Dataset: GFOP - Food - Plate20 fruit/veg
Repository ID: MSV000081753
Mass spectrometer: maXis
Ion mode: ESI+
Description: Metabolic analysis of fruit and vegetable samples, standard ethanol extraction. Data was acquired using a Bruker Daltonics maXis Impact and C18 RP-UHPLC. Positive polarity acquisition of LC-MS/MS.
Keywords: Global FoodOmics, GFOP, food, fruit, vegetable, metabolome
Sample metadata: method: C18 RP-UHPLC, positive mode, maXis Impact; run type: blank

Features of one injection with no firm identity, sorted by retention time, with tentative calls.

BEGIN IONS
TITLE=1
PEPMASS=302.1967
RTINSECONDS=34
99.045 36
102.091 54 C5H12NO+
145.049 499 C6H9O4+ (*CCOC(=O)CCC(=O)O)
162.077 219 C6H12NO4+
202.107 999 C9H16NO4+
203.112 69
302.196 191 C15H28NO5+ precursor
END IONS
Likely CC1(C)CC(O)CC(C)(C)N1CCOC(=O)CCC(=O)O (C15H27NO5, [M+H]+).
Ranked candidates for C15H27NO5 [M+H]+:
  CC1(C)CC(O)CC(C)(C)N1CCOC(=O)CCC(=O)O (72%)
  something else (28%)

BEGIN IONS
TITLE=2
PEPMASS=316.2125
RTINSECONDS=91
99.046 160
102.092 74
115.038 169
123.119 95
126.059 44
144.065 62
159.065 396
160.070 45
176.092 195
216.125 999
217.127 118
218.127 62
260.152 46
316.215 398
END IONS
Ion formula probably C16H30NO5+. The call may need more than this one scan.

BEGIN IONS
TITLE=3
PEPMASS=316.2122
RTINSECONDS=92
85.065 45 C5H9O+
99.045 68 C5H7O2+
102.093 110
115.038 167 C5H7O3+
123.115 65
126.056 22
144.066 80 C6H10NO3+
149.063 25
159.065 525 C7H11O4+
160.067 56
176.093 211 C7H14NO4+
216.124 999 C10H18NO4+
217.127 136
316.211 241 C16H30NO5+ precursor
END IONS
Tentatively COC(=O)CCC(=O)OCCN1C(C)(C)CC(O)CC1(C)C (C16H29NO5, [M+H]+).
Ranked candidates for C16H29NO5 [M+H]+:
  COC(=O)CCC(=O)OCCN1C(C)(C)CC(O)CC1(C)C (64%)
  C=C(CC(=O)OC)OOCCN1C(C)(C)CC(O)CC1(C)C (6%)
  COC(=O)CCC(=O)OCCN1C(C)(C)CCC(O)C1(C)C (3%)
  something else (27%)

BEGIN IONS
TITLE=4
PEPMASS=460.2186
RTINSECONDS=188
81.070 42 C6H9+
99.046 32
123.117 264 C9H15+
145.051 116 C6H9O4+
202.068 31
202.107 583 C9H16NO4+
203.054 213 C8H11O6+
203.111 68
220.083 50 C8H14NO6+
228.121 31
260.113 999 C11H18NO6+
261.116 157
286.134 77
460.216 209 C21H34NO10+ precursor
END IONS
Ion formula probably C21H34NO10+.
Ranked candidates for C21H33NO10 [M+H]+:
  CC1(C)CC(OC(=O)CCC(=O)O)CC(C)(C)N1CCOC(=O)CCC(=O)OCC(=O)O (in silico) (11%)
  something else (89%)

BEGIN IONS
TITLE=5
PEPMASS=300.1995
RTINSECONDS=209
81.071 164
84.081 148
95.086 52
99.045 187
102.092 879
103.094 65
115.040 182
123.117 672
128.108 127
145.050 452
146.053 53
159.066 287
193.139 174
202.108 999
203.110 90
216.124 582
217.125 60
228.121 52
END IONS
Likely magnesium adduct ion: MgC12H31NO4Na+.

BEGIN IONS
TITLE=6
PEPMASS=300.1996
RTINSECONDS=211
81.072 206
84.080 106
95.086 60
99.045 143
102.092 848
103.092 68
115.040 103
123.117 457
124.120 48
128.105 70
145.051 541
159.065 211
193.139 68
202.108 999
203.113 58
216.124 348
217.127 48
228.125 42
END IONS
Likely magnesium adduct ion: MgC12H31NO4Na+.

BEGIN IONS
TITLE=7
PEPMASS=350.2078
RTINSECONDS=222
81.071 68 C6H9+
84.083 71
99.045 85 C5H7O2+
102.091 83 C5H12NO+
115.040 73
123.117 279 C9H15+
128.109 32
143.094 104
145.050 546 C6H9O4+
146.053 65
159.066 164 C7H11O4+
162.076 38
202.108 999 C9H16NO4+
203.108 100
216.123 219 C10H18NO4+
228.124 62 C11H18NO4+
243.145 68
324.220 52
END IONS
Ion formula probably C18H28N3O4+. The call may need more than this one scan.

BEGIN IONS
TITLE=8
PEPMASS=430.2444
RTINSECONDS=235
81.071 27
84.083 32
87.045 20
99.046 83
102.092 35
115.039 130 C5H7O3+ (*C(=O)CCC(=O)OC)
123.117 199 C9H15+
159.065 340 C7H11O4+ (*CCOC(=O)CCC(=O)OC)
176.092 48 C7H14NO4+
216.080 34
216.123 999 C10H18NO4+
217.127 107
242.138 60 C12H20NO4+
430.245 101 C21H36NO8+ precursor
END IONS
Likely COC(=O)CCC(=O)OCCN1C(C)(C)CC(OC(=O)CCC(=O)OC)CC1(C)C (C21H35NO8, [M+H]+).
Ranked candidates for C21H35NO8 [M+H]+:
  COC(=O)CCC(=O)OCCN1C(C)(C)CC(OC(=O)CCC(=O)OC)CC1(C)C (78%)
  something else (22%)

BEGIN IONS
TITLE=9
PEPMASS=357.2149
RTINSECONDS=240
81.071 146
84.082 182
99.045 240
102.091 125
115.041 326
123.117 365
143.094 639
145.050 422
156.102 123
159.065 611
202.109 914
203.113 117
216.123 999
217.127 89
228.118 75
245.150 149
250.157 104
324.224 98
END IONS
Likely magnesium adduct ion: MgC17H34N2O2Cl+.

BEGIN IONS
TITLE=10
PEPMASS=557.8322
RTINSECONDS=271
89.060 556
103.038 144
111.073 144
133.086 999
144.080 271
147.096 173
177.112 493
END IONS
Small ions: 103.038 C4H7O3+, 89.060 C4H9O2+. Possible markers: 89.060 (polyethylene glycol unit). Formula: undetermined. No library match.

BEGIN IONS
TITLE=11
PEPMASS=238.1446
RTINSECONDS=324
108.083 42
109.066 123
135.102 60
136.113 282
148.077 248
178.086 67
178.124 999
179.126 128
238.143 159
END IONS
Likely formula C13H19NO3 ([M+H]+, ion C13H20NO3+).

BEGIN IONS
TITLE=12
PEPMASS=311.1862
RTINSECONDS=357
83.051 34
111.045 160
125.061 53 C7H9O2+
145.051 48 C6H9O4+
149.059 35
153.055 270 C8H9O3+
154.060 41
163.110 49 C11H15O+
181.122 39
191.104 157
209.117 999 C12H17O3+
210.125 106 C12H18O3+•
237.113 178 C13H17O4+ (loss of C4H10O)
END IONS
Likely formula C17H26O5 ([M+H]+, ion C17H27O5+).

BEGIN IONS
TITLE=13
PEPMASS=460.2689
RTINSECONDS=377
107.087 67
111.044 30
119.086 999 C9H11+
120.089 100
129.055 62 C6H9O3+
135.081 581 C9H11O+
147.065 29
281.139 59 C15H21O5+
415.212 64 C24H31O6+ (loss of C2H7N)
END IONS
Ion formula probably C26H38NO6+. A better scan would help confirm this.

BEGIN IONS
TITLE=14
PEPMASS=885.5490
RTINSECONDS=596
184.074 238
547.233 131 C33H31N4O4+
548.239 43
579.259 29
580.270 34
606.250 120 C35H34N4O6+•
607.135 23
607.255 999 C35H35N4O6+
608.258 389
609.265 89
857.552 28
882.700 22
885.551 80 C55H73N4O6+ precursor
END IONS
Likely formula C55H72N4O6 ([M+H]+, ion C55H73N4O6+). Class: Tetrapyrroles and derivatives.
Ranked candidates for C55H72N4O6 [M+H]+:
  C=CC1=C(C)C2=NC1=CC1=NC(=C(CC)C1=CO)C=c1[nH]c3c(c1C)C(=O)C(C(=O)OC)C=3C1=NC(=C2)C(C)C1CCC(=O)OCC=C(C)CCCC(C)CCCC(C)CCCC(C)C (30%)
  C=CC1=C(C)C2=NC1=CC1=NC(=CC3=NC4=C(C5=NC(=C2)C(C)C5CCC(=O)OCC=C(C)CCCC(C)CCCC(C)CCCC(C)C)C(O)(C(=O)OC)C(=O)C4=C3C)C(CC)=C1C (7%)
  C=CC1=C2C=C3N=C(C=c4[nH]c5c(c4C)C(=O)C(C(=O)OC)C=5C4=NC(=CC(=N2)C1=CO)C(C)C4CCC(=O)OCC=C(C)CCCC(C)CCCC(C)CCCC(C)C)C(CC)=C3C (4%)
  something else (59%)

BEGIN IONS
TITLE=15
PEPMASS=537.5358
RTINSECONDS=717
254.249 26
281.295 148 C18H37N2+
282.280 999 C18H36NO+
283.283 248
284.285 27
299.306 200 C18H39N2O+
300.310 78
381.800 26
537.531 50 C34H69N2O2+ precursor
END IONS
Tentatively N-[2-(hexadecanoylamino)ethyl]hexadecanamide, CCCCCCCCCCCCCCCC(=O)NCCNC(=O)CCCCCCCCCCCCCCC or a related isomer (C34H68N2O2, [M+H]+). Class: Fatty Acyls.
Ranked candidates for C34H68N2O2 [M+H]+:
  N-[2-(hexadecanoylamino)ethyl]hexadecanamide, CCCCCCCCCCCCCCCC(=O)NCCNC(=O)CCCCCCCCCCCCCCC (68%)
  something else (32%)

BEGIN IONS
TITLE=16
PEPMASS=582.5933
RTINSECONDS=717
281.294 162 C18H37N2+
282.280 999 C18H36NO+
283.283 194
284.288 41
299.307 497 C18H39N2O+
300.308 121
301.309 31
537.535 257 C34H69N2O2+ (loss of C2H7N)
538.538 81
END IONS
[M+NH4]+ of C36H72N2O2; probably N-[2-(hexadecanoylamino)ethyl]octadecanamide, CCCCCCCCCCCCCCCCCC(=O)NCCNC(=O)CCCCCCCCCCCCCCC or a near isomer.
Ranked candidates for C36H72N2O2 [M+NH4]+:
  N-[2-(hexadecanoylamino)ethyl]octadecanamide, CCCCCCCCCCCCCCCCCC(=O)NCCNC(=O)CCCCCCCCCCCCCCC (71%)
  something else (29%)

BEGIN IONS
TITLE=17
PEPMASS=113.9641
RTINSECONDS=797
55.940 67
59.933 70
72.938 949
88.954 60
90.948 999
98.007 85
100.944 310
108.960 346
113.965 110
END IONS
Reads as inorganic or metal-containing ion.
